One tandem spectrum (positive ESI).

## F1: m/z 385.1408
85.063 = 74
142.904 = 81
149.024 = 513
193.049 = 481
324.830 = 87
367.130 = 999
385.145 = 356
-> Neutral losses: H2O to 367.130. Tentative formulas, best first: C23H22NaO4+ (74% of fragment height); C19H26ClO6+ (74% of fragment height). If right, neutral C23H22O4, [M+Na]+. If C23H22NaO4+: fragment formulas: 367.130 C23H20NaO3+, 193.049 C10H9O4+, 149.024 C8H5O3+. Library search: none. CE 27.5.
